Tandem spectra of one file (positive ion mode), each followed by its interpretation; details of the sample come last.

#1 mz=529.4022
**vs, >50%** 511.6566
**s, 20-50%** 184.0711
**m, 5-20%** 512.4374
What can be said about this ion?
Composition C32H53N2O4+; not identified further. A better scan would help confirm this. Some main peaks are unassigned, so the spectrum may be mixed. It comes off at 477 s.

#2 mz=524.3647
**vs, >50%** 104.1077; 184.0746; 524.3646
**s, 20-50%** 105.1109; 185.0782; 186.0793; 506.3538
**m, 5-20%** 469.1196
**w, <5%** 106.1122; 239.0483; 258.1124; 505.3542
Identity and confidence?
Composition C26H53NO7P+; not identified further. Class: Glycerophospholipids. What was isolated is the M+2 isotope of that ion. It comes off at 481 s.

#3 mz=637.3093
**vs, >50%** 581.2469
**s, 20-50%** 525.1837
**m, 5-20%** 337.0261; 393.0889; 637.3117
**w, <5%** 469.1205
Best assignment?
Losses from the precursor: C4H8 to 581.2469. Tentative formulas, best first: C29H49O15+ (score 0.76, explains 92%). If right, neutral C29H48O15, [M+H]+. Under C29H49O15+: main product ions: 581.2469 C25H41O15+, 525.1837 C21H33O15+, 393.0889 C11H21O15+, 337.0261 C7H13O15+. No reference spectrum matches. It comes off at 492 s.

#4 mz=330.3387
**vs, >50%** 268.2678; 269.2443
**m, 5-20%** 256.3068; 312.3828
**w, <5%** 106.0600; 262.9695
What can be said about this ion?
Tentative composition C20H44NO2+. Some main peaks are unassigned, so the spectrum may be mixed. It comes off at 495 s.

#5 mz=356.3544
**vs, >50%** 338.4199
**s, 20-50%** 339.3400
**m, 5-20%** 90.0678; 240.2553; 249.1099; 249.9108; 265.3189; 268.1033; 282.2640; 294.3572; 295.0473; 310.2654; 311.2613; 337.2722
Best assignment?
Tentative composition C22H46NO2+. Some main peaks are unassigned, so the spectrum may be mixed. It comes off at 498 s.

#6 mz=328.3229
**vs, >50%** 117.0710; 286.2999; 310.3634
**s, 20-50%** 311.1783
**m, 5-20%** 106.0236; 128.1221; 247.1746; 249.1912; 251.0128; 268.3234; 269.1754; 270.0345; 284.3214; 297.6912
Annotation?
Composition C20H42NO2+; not identified further. Some main peaks are unassigned, so the spectrum may be mixed. It comes off at 499 s.

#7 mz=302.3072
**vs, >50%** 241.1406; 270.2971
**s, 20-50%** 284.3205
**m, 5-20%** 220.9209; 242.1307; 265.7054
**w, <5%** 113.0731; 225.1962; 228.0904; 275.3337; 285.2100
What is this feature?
Tentative composition C18H40NO2+. Some main peaks are unassigned, so the spectrum may be mixed. It comes off at 500 s.

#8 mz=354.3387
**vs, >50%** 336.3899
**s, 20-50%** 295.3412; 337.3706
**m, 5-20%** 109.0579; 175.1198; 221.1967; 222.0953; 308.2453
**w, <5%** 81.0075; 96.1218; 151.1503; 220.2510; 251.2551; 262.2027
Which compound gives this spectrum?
Tentative composition C22H44NO2+. Some main peaks are unassigned, so the spectrum may be mixed. It comes off at 508 s.

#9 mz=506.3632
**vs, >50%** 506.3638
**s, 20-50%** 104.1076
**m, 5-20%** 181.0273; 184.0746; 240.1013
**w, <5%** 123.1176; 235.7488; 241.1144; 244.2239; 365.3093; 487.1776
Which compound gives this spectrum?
C26H53NO6P+; most likely C26H52NO6P as [M+H]+. No structure assigned. Class: Glycerophospholipids. It comes off at 513 s.
Fragment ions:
  104.1076: C5H14NO+
  123.1176: C9H15+
  181.0273: C5H10O5P+
  184.0746: C5H15NO4P+
  240.1013: C8H19NO5P+
  506.3638: C26H53NO6P+ precursor

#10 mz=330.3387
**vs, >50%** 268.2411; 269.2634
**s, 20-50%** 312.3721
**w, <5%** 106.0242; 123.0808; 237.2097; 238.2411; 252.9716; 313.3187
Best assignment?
Composition C20H44NO2+; not identified further. A better scan would help confirm this. Some main peaks are unassigned, so the spectrum may be mixed. It comes off at 515 s.

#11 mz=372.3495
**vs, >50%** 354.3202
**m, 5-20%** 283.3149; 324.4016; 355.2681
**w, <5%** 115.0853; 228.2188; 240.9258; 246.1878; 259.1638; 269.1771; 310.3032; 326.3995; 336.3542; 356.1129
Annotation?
Tentative composition C22H46NO3+. Some main peaks are unassigned, so the spectrum may be mixed. It comes off at 516 s.

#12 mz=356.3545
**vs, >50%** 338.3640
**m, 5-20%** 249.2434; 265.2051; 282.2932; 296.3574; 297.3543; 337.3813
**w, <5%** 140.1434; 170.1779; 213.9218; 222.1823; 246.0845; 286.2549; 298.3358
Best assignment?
Tentative composition C22H46NO2+. Some main peaks are unassigned, so the spectrum may be mixed. It comes off at 517 s.

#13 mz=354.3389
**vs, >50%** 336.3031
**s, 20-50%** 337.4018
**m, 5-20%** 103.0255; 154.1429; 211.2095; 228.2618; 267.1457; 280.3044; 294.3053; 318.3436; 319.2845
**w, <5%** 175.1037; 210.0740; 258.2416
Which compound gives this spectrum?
Tentative composition C22H44NO2+. It comes off at 518 s.

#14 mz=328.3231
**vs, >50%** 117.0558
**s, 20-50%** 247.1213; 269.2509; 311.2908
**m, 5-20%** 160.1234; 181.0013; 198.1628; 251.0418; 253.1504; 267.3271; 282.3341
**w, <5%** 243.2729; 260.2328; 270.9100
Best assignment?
Tentative composition C20H42NO2+. It comes off at 520 s.

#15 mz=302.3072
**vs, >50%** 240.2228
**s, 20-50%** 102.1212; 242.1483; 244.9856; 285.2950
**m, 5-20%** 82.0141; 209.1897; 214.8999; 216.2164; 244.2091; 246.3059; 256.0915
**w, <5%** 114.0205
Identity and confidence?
Composition C18H40NO2+; not identified further. Some main peaks are unassigned, so the spectrum may be mixed. It comes off at 520 s.

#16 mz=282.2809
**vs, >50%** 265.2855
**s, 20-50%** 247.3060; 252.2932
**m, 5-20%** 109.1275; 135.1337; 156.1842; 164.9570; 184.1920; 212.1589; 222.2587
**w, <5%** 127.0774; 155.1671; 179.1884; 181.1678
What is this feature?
Composition C18H36NO+; not identified further. A better scan would help confirm this. Some main peaks are unassigned, so the spectrum may be mixed. It comes off at 521 s.

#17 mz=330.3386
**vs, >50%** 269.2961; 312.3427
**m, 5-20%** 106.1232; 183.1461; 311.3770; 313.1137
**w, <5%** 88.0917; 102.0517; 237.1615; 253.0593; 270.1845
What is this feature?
Tentative composition C20H44NO2+. Some main peaks are unassigned, so the spectrum may be mixed. It comes off at 525 s.

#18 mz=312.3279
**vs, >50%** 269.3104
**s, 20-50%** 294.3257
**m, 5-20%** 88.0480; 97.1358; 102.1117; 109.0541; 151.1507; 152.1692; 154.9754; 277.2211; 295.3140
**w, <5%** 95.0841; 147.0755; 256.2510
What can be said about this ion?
Tentative composition C20H42NO+. Some main peaks are unassigned, so the spectrum may be mixed. It comes off at 526 s.

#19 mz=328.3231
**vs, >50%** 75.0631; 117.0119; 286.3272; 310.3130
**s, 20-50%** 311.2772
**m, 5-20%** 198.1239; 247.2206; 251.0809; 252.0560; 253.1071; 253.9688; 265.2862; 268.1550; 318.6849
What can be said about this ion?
Composition C20H42NO2+; not identified further. Some main peaks are unassigned, so the spectrum may be mixed. It comes off at 530 s.

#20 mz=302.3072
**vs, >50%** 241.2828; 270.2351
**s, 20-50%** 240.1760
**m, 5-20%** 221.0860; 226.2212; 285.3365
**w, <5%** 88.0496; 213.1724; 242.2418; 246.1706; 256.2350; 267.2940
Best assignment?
Tentative composition C18H40NO2+. Some main peaks are unassigned, so the spectrum may be mixed. It comes off at 531 s.

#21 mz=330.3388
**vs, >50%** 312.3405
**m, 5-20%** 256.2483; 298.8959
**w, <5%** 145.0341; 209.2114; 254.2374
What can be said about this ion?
Tentative composition C20H44NO2+. Some main peaks are unassigned, so the spectrum may be mixed. It comes off at 535 s.

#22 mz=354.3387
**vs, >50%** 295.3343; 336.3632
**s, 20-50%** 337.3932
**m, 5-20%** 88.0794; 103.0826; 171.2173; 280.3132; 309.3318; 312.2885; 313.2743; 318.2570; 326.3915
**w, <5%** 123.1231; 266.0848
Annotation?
Tentative composition C22H44NO2+. Some main peaks are unassigned, so the spectrum may be mixed. It comes off at 538 s.

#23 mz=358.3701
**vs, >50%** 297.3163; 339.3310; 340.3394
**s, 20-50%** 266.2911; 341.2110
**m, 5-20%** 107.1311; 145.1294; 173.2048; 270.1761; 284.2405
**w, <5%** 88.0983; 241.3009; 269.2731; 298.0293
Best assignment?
Composition C22H48NO2+; not identified further. It comes off at 542 s.

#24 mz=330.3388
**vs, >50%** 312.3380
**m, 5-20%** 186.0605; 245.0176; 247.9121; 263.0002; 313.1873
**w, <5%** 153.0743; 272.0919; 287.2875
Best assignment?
Tentative composition C20H44NO2+. Some main peaks are unassigned, so the spectrum may be mixed. It comes off at 545 s.

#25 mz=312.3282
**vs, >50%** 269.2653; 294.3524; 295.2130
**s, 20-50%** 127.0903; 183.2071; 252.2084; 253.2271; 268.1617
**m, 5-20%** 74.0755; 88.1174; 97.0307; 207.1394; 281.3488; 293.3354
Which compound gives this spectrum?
Tentative composition C20H42NO+. A better scan would help confirm this. Some main peaks are unassigned, so the spectrum may be mixed. It comes off at 546 s.

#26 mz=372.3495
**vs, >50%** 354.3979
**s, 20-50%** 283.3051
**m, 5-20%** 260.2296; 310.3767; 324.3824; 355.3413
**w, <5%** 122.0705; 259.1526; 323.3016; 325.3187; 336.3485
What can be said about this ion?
Composition C22H46NO3+; not identified further. A better scan would help confirm this. Some main peaks are unassigned, so the spectrum may be mixed. It comes off at 546 s.

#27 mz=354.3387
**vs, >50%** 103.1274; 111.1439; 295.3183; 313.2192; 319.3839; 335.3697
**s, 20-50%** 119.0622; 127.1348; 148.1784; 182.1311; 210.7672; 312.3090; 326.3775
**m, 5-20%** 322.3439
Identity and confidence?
Tentative composition C22H44NO2+. Some main peaks are unassigned, so the spectrum may be mixed. It comes off at 548 s.

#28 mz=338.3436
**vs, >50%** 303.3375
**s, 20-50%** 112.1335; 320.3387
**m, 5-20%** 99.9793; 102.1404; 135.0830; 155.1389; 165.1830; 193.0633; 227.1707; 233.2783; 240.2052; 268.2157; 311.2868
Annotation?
Tentative composition C22H44NO+. A better scan would help confirm this. Some main peaks are unassigned, so the spectrum may be mixed. It comes off at 549 s.

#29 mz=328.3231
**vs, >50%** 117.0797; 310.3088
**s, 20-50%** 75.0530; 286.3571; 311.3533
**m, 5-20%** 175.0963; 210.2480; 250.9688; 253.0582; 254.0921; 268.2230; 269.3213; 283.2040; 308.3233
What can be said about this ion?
Tentative composition C20H42NO2+. It comes off at 550 s.

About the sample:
Species: Homo sapiens
MS platform: LTQ Orbitrap Velos
Material: cells
Time: 48 h
Treatment: viral protein NSP5 plasmid
Strain: HEK293T
Project: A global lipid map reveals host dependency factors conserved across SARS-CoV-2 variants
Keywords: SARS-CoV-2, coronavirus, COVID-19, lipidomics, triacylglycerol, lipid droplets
